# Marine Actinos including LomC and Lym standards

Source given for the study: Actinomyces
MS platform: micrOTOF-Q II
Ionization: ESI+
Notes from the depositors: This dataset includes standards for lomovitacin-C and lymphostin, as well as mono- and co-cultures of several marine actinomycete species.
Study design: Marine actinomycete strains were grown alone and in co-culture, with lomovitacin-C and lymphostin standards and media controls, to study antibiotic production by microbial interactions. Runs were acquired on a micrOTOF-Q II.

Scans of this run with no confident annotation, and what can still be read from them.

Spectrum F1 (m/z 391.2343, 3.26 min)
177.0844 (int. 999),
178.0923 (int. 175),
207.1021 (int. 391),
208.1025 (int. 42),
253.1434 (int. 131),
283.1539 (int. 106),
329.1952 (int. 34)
Tentatively Hexa(methoxymethyl)melamine, COCN(COC)c1nc(N(COC)COC)nc(N(COC)COC)n1 (C15H30N6O6, [M+H]+). Class: Organonitrogen compounds.
Possible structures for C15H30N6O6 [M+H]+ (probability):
- Hexa(methoxymethyl)melamine, COCN(COC)c1nc(N(COC)COC)nc(N(COC)COC)n1 (0.64)
- other (0.36)

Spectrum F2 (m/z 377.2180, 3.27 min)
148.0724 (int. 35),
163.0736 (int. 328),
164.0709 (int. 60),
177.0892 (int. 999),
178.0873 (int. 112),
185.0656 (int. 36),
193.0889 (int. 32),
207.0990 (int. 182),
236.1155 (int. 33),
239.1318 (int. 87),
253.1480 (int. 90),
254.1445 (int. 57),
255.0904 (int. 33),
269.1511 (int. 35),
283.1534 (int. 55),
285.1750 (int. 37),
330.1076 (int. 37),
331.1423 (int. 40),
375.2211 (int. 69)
C14H28N6O6, seen as [M+H]+; assigned to COCN(CO)c1nc(N(COC)COC)nc(N(COC)COC)n1. A better scan would help confirm this.
Possible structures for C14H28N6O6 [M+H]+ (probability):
- COCN(CO)c1nc(N(COC)COC)nc(N(COC)COC)n1 (0.93)
- other (0.07)
Annotated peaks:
- m/z 283.1534 C11H19N6O3+ (C3H10O3 lost)
- m/z 254.1445 C7H20N5O5+
- m/z 253.1480 C8H21N4O5+
- m/z 178.0873 C10H12NO2+
- m/z 164.0709 C9H10NO2+

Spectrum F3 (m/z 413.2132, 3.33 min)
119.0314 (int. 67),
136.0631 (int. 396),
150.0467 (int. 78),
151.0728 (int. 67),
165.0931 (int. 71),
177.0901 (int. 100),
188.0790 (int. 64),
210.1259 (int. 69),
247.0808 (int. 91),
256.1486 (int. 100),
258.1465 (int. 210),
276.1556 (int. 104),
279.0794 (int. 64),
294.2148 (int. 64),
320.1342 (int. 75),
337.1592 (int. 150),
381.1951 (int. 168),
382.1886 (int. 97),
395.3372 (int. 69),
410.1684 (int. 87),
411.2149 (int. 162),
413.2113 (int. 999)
Likely Hexa(methoxymethyl)melamine, COCN(COC)c1nc(N(COC)COC)nc(N(COC)COC)n1 (C15H30N6O6, [M+Na]+). Class: Organonitrogen compounds. Another ion of the same compound would help confirm this.
Annotated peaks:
- m/z 413.2113 precursor
- m/z 256.1486 C8H22N3O6+
- m/z 247.0808 C6H11N6O5+
- m/z 165.0931 C10H13O2+
- m/z 136.0631 C5H6N5+

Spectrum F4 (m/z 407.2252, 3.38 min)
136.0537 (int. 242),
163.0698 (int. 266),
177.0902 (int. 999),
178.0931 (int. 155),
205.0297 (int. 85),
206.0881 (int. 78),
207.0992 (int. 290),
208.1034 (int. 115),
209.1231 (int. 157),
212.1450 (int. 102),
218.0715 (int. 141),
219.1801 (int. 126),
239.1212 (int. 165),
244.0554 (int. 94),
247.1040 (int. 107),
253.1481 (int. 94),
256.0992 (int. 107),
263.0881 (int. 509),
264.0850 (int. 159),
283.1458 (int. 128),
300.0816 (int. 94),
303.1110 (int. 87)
Ion formula probably C15H31N6O7+. A better scan would help confirm this.
Possible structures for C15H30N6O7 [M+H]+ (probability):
- COCOCN(COC)c1nc(N(CO)COC)nc(N(COC)COC)n1 (0.31)
- other (0.69)
Annotated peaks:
- m/z 264.0850 C8H14N3O7+
- m/z 263.0881 C9H15N2O7+
- m/z 253.1481 C8H21N4O5+
- m/z 247.1040 C8H15N4O5+
- m/z 239.1212 C8H19N2O6+
- m/z 219.1801 C9H23N4O2+
- m/z 209.1231 C6H17N4O4+
- m/z 206.0881 C5H12N5O4+

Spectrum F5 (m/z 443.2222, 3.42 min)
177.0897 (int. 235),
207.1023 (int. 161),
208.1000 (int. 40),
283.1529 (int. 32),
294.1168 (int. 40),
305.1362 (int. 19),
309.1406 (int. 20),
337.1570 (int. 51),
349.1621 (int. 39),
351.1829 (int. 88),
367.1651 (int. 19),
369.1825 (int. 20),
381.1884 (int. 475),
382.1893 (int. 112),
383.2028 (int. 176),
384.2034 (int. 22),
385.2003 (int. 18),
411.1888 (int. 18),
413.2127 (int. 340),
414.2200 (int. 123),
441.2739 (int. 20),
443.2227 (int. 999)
Ion formula C16H32N6NaO7+; adduct and structure open.
Annotated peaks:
- m/z 443.2227 precursor
- m/z 413.2127 C15H30N6NaO6+ (CH2O lost)
- m/z 383.2028 C14H28N6NaO5+ (C2H4O2 lost)
- m/z 369.1825 C13H26N6NaO5+ (C3H6O2 lost)
- m/z 351.1829 C11H28N4NaO7+ (C5H4N2 lost)
- m/z 294.1168 C10H17N5NaO4+
- m/z 207.1023 C12H15O3+

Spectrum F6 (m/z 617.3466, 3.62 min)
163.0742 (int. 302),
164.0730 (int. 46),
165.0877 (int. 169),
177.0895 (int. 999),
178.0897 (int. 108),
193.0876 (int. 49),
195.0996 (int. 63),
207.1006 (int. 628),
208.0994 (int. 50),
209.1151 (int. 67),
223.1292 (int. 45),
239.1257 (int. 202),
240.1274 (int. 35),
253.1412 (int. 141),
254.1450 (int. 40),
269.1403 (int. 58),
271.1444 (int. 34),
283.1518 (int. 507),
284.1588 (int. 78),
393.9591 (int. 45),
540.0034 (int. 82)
Ion formula probably C23H45N12O8+.
Possible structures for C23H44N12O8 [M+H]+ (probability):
- COCN(COC)c1nc(NCNc2nc(N(COC)COC)nc(N(COC)COC)n2)nc(N(COC)COC)n1 (0.21)
- other (0.79)
Annotated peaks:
- m/z 193.0876 C11H13O3+

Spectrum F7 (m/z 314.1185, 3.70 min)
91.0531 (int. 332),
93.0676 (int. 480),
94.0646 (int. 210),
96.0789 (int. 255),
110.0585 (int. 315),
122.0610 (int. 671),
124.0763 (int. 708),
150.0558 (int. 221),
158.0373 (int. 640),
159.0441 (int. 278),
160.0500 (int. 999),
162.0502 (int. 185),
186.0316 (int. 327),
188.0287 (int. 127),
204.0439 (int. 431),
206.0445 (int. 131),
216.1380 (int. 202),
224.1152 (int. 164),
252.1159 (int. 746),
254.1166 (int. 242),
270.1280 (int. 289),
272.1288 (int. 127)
Ion formula C15H21ClNO4+; adduct and structure open.
Annotated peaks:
- m/z 270.1280 C14H21ClNO2+ (CO2 lost)
- m/z 252.1159 C14H19ClNO+ (CH2O3 lost)
- m/z 216.1380 C14H18NO+ (CH3ClO3 lost)
- m/z 204.0439 C8H11ClNO3+
- m/z 186.0316 C8H9ClNO2+
- m/z 159.0441 C10H7O2+
- m/z 158.0373 C7H9ClNO+
- m/z 150.0558 C8H8NO2+
- m/z 124.0763 C7H10NO+
- m/z 122.0610 C7H8NO+
- m/z 110.0585 C6H8NO+
- m/z 94.0646 C6H8N+
- m/z 91.0531 C7H7+

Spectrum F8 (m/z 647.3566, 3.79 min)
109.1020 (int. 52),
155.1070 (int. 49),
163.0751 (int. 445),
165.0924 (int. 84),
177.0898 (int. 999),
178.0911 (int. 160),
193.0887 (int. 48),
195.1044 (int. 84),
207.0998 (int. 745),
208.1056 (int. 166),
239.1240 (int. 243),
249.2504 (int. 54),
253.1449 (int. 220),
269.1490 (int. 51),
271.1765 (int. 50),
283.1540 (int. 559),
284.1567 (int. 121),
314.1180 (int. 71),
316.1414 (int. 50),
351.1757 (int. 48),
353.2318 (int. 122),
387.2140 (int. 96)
Ion formula probably C24H47N12O9+.
Possible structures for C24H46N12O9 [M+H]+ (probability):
- COCN(COC)c1nc(NCOCNc2nc(N(COC)COC)nc(N(COC)COC)n2)nc(N(COC)COC)n1 (0.33)
- other (0.67)
Annotated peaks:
- m/z 249.2504 C9H29N8+
- m/z 165.0924 C10H13O2+
- m/z 163.0751 C10H11O2+
- m/z 155.1070 C9H15O2+
- m/z 109.1020 C8H13+

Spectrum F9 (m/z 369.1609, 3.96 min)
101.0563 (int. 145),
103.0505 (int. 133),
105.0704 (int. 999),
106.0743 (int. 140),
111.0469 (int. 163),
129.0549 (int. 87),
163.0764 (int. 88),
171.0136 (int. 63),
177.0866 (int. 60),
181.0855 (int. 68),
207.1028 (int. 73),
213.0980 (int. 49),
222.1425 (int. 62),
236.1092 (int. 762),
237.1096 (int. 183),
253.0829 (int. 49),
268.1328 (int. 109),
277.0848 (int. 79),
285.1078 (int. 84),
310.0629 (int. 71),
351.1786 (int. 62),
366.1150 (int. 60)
Likely O=C1c2ccccc2CN1Cc1cccc(CN2Cc3ccccc3C2=O)c1 (C24H20N2O2, [M+H]+). Class: Isoindoles and derivatives.
Possible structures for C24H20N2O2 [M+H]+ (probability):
- O=C1c2ccccc2CN1Cc1cccc(CN2Cc3ccccc3C2=O)c1 (0.70)
- other (0.30)
Annotated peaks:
- m/z 236.1092 C16H14NO+
- m/z 163.0764 C10H11O2+
- m/z 105.0704 C8H9+
- m/z 103.0505 C3H7N2O2+

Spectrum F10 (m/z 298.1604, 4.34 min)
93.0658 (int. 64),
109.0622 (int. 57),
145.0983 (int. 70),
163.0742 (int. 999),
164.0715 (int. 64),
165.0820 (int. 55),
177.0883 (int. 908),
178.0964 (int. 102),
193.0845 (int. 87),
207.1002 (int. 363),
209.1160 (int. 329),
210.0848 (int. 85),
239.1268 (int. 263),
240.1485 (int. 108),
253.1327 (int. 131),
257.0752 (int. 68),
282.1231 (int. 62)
Tentative formulas, best first: C14H24N3O2S+ 0.09.

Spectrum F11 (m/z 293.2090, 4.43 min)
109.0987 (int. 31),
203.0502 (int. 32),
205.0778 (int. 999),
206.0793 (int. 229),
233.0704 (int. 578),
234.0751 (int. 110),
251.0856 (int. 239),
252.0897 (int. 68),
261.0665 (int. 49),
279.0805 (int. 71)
Ion formula probably C16H30NaO3+. Another ion of the same compound would help confirm this. Some main peaks are unassigned, so the spectrum may be mixed.

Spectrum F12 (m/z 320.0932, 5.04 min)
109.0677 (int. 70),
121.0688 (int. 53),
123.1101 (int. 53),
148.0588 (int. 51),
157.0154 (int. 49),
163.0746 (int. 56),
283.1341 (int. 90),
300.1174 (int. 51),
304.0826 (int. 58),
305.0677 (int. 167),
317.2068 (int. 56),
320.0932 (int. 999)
Ion formula C19H14NO4+; adduct and structure open. A better scan would help confirm this.

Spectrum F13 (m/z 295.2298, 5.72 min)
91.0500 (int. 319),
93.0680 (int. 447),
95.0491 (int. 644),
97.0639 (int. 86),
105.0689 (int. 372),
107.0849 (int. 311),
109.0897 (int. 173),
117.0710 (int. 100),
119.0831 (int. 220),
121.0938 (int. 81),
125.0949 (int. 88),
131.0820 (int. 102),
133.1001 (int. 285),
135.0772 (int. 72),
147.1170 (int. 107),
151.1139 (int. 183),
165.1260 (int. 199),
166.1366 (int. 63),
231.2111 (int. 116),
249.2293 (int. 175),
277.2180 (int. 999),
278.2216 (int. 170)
Ion C18H31O3+, likely [M+H]+ of C18H30O3; structure open.
Annotated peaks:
- m/z 277.2180 C18H29O2+ (H2O lost)
- m/z 231.2111 C17H27+ (CH2O2 + H2O lost)
- m/z 165.1260 C11H17O+
- m/z 147.1170 C11H15+
- m/z 133.1001 C10H13+
- m/z 125.0949 C8H13O+
- m/z 117.0710 C9H9+
- m/z 107.0849 C8H11+
- m/z 105.0689 C8H9+
- m/z 97.0639 C6H9O+
- m/z 95.0491 C6H7O+

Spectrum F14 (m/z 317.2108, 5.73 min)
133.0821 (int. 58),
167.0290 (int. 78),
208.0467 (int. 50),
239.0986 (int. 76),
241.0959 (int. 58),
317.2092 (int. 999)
Ion formula C18H30NaO3+; adduct and structure open. Another ion of the same compound would help confirm this.

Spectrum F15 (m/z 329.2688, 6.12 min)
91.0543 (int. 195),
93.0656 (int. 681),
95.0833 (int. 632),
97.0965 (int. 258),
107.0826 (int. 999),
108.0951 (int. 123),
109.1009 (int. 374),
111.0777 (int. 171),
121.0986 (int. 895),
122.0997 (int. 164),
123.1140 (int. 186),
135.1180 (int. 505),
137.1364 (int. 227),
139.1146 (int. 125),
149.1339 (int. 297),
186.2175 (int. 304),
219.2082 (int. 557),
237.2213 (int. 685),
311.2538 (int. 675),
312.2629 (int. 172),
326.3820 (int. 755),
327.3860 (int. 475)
Ion formula C19H37O4+; adduct and structure open. Some main peaks are unassigned, so the spectrum may be mixed.
